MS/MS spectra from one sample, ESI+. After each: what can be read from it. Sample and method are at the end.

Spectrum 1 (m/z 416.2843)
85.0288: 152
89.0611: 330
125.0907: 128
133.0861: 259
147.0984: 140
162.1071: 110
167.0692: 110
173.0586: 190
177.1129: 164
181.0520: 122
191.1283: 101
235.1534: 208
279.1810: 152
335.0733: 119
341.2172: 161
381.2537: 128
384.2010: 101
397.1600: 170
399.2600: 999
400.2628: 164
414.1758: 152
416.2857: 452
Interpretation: Fragments with one fitting formula: 133.0861 C6H13O3+, 85.0288 C4H5O2+. Possible markers: 133.0861 (polyethylene glycol unit). It comes off at 160 s.

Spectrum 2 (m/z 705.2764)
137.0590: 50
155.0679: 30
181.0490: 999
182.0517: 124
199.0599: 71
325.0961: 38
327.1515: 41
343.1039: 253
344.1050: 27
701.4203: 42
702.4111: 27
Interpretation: Ion formula probably C35H45O15+. This scan alone may not settle the call. Confidence 0.78. It comes off at 199 s.
Peak assignments: 137.0590 C8H9O2+; 181.0490 C9H9O4+; 199.0599 C9H11O5+

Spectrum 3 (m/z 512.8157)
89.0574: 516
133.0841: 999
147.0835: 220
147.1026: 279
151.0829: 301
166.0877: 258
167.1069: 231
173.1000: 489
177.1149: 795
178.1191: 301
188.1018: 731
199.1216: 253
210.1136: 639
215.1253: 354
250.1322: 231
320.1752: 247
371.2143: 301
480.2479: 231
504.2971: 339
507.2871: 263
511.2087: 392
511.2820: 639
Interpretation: Fragments with one fitting formula: 167.1069 C10H15O2+. It comes off at 218 s.

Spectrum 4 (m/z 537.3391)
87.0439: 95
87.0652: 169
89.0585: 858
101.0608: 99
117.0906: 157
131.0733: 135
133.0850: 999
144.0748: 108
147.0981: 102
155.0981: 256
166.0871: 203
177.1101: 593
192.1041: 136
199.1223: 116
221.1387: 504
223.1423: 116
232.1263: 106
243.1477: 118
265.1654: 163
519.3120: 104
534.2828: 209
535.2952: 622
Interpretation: Ion formula probably C27H54O6PS+. This scan alone may not settle the call. It comes off at 222 s.

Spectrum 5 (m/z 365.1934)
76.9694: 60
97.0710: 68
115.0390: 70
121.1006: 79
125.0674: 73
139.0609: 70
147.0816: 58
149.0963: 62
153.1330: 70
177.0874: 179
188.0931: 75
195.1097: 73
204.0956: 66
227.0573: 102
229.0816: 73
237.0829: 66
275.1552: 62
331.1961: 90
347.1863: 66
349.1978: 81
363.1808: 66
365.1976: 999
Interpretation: Fragments with one fitting formula: 149.0963 C10H13O+, 139.0609 C5H7N4O+, 121.1006 C9H13+, 115.0390 C5H7O3+. It comes off at 247 s.

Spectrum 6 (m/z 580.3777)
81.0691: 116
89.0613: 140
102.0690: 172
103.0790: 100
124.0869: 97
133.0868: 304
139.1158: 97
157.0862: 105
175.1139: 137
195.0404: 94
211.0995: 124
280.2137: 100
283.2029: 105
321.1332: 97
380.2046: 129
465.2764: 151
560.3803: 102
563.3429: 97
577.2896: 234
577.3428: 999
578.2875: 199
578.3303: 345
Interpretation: Fragments with one fitting formula: 157.0862 C8H13O3+, 124.0869 C6H10N3+, 81.0691 C6H9+. It comes off at 250 s.

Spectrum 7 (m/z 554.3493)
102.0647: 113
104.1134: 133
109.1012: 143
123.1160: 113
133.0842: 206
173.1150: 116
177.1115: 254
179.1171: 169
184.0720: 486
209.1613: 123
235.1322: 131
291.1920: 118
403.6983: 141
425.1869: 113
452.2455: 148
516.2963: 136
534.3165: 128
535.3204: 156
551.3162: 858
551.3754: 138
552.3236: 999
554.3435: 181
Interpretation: Fragments with one fitting formula: 123.1160 C9H15+, 109.1012 C8H13+. It comes off at 256 s.

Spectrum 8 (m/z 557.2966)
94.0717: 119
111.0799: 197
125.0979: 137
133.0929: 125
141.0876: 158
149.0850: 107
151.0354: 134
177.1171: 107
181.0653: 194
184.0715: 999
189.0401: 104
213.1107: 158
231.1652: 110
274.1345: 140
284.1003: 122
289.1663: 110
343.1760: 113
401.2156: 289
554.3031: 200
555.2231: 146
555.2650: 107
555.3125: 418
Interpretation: Unknown. It comes off at 260 s.

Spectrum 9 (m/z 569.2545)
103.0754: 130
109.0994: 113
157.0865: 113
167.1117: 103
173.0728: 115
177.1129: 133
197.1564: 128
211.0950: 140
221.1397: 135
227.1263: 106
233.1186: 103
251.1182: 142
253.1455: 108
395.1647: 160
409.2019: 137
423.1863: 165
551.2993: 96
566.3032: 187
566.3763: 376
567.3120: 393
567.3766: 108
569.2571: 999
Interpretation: Fragments with one fitting formula: 103.0754 C5H11O2+. It comes off at 263 s.

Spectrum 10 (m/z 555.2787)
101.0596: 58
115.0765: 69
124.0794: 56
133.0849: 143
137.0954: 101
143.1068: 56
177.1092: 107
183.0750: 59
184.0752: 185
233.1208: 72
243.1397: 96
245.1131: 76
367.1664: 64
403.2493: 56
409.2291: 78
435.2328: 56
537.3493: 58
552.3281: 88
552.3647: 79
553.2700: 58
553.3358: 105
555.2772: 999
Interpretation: Fragments with one fitting formula: 143.1068 C8H15O2+, 101.0596 C5H9O2+. It comes off at 266 s.

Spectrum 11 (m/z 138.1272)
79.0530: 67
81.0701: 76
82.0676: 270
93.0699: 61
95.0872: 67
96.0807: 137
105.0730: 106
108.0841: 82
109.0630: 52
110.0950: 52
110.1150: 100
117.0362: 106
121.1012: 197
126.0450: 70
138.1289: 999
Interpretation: The ion is C9H16N+. This scan alone may not settle the call. It comes off at 268 s.

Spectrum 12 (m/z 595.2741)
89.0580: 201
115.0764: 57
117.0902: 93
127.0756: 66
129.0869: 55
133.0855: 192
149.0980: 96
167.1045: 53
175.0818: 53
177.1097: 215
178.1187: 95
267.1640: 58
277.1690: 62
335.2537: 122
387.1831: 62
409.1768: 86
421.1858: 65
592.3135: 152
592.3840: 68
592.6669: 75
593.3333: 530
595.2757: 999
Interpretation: Fragments with one fitting formula: 133.0855 C6H13O3+, 127.0756 C7H11O2+. Possible markers: 133.0855 (polyethylene glycol unit). It comes off at 274 s.

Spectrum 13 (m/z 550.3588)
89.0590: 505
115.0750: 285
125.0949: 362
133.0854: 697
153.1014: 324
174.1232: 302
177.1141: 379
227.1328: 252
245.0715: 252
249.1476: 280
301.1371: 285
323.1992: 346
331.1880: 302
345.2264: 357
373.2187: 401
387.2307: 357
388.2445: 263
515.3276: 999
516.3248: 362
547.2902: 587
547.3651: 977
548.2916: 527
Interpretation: Ion formula probably C27H52NO10+. Another ion of the same compound would help confirm this. It comes off at 282 s.

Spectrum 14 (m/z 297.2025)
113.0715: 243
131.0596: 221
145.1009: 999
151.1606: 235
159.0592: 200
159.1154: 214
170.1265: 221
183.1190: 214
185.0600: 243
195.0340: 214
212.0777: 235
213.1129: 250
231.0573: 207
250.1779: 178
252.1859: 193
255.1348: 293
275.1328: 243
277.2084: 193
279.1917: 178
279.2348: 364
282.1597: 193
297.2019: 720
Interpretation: Mass differences fit H2O to 279.1917. Fragments with one fitting formula: 131.0596 C8H7N2+. It comes off at 284 s.

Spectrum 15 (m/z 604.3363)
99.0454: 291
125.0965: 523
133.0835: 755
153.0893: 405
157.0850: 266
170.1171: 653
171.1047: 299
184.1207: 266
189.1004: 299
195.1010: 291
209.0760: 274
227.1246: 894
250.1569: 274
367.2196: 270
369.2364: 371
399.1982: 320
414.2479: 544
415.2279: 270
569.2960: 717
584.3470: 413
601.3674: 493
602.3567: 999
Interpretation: Fragments with one fitting formula: 170.1171 C9H16NO2+, 125.0965 C8H13O+. It comes off at 285 s.
